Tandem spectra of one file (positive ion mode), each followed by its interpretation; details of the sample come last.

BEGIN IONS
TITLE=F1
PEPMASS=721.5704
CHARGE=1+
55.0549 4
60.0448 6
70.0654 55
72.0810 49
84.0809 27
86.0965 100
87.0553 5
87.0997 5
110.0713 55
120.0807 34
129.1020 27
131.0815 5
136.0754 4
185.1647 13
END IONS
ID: Low-mass fragments fit 129.1020 C6H13N2O+, 120.0807 C8H10N+, 110.0713 C5H8N3+, 87.0553 C3H7N2O+, 86.0965 C5H12N+, 84.0809 C5H10N+, 72.0810 C4H10N+, 70.0654 C4H8N+, 60.0448 C2H6NO+. No confident formula. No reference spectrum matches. Elutes at 274 s.

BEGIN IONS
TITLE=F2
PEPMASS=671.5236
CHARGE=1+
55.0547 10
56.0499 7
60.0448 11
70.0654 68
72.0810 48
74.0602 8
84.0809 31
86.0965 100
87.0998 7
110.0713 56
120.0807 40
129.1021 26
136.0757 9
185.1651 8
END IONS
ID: Low-mass fragments fit 136.0757 C8H10NO+, 129.1021 C6H13N2O+, 120.0807 C8H10N+, 110.0713 C5H8N3+, 86.0965 C5H12N+, 84.0809 C5H10N+, 74.0602 C3H8NO+, 72.0810 C4H10N+, 70.0654 C4H8N+, 60.0448 C2H6NO+, 56.0499 C3H6N+, 55.0547 C4H7+. No confident formula. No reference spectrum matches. Elutes at 262 s.

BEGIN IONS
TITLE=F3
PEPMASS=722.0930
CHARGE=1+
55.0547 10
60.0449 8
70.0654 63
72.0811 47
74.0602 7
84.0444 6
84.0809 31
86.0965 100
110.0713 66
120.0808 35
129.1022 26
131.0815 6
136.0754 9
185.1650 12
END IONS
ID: Low-mass fragments fit 136.0754 C8H10NO+, 131.0815 C5H11N2O2+, 129.1022 C6H13N2O+, 120.0808 C8H10N+, 110.0713 C5H8N3+, 86.0965 C5H12N+, 84.0809 C5H10N+, 84.0444 C4H6NO+, 74.0602 C3H8NO+, 72.0811 C4H10N+, 70.0654 C4H8N+, 60.0449 C2H6NO+, 55.0547 C4H7+. No confident formula. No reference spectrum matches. Elutes at 266 s.

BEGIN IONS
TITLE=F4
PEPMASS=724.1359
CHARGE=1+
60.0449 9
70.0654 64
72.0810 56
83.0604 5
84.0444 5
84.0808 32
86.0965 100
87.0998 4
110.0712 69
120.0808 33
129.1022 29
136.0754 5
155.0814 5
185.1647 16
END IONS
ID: Low-mass fragments fit 155.0814 C7H11N2O2+, 136.0754 C8H10NO+, 129.1022 C6H13N2O+, 120.0808 C8H10N+, 110.0712 C5H8N3+, 86.0965 C5H12N+, 84.0808 C5H10N+, 72.0810 C4H10N+, 70.0654 C4H8N+, 60.0449 C2H6NO+. No confident formula. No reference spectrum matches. Elutes at 274 s.

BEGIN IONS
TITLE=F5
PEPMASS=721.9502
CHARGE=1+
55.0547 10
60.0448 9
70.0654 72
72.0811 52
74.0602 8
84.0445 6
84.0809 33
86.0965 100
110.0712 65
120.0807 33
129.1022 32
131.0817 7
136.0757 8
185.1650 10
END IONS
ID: Low-mass fragments fit 136.0757 C8H10NO+, 131.0817 C5H11N2O2+, 129.1022 C6H13N2O+, 120.0807 C8H10N+, 110.0712 C5H8N3+, 86.0965 C5H12N+, 84.0809 C5H10N+, 84.0445 C4H6NO+, 74.0602 C3H8NO+, 72.0811 C4H10N+, 70.0654 C4H8N+, 60.0448 C2H6NO+, 55.0547 C4H7+. No confident formula. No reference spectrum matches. Elutes at 266 s.

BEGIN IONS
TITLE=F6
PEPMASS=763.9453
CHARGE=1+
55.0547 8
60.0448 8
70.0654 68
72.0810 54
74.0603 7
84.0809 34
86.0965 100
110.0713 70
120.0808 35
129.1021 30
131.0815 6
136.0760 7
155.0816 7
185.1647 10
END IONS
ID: Low-mass fragments fit 155.0816 C7H11N2O2+, 136.0760 C8H10NO+, 131.0815 C5H11N2O2+, 129.1021 C6H13N2O+, 120.0808 C8H10N+, 110.0713 C5H8N3+, 86.0965 C5H12N+, 84.0809 C5H10N+, 74.0603 C3H8NO+, 72.0810 C4H10N+, 70.0654 C4H8N+, 60.0448 C2H6NO+, 55.0547 C4H7+. No confident formula. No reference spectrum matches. Elutes at 262 s.

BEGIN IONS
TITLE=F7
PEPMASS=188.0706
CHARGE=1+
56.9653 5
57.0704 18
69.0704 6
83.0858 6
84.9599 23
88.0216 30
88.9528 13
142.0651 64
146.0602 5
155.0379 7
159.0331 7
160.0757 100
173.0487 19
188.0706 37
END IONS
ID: Ion formula probably C11H10NO2+. The call may need more than this one scan. Elutes at 308 s.
Assigned peaks: 142.0651: C10H8N+ loss of CH2O2; 146.0602: C9H8NO+ loss of C2H2O; 160.0757: C10H10NO+ loss of CO; 188.0706: C11H10NO2+ (precursor)

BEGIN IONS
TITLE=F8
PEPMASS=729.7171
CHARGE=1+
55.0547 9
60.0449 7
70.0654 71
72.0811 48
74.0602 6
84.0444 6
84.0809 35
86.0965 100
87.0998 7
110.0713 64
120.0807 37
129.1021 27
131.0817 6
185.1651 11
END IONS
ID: Low-mass fragments fit 131.0817 C5H11N2O2+, 129.1021 C6H13N2O+, 120.0807 C8H10N+, 110.0713 C5H8N3+, 86.0965 C5H12N+, 84.0809 C5H10N+, 84.0444 C4H6NO+, 74.0602 C3H8NO+, 72.0811 C4H10N+, 70.0654 C4H8N+, 60.0449 C2H6NO+, 55.0547 C4H7+. No confident formula. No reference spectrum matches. Elutes at 266 s.
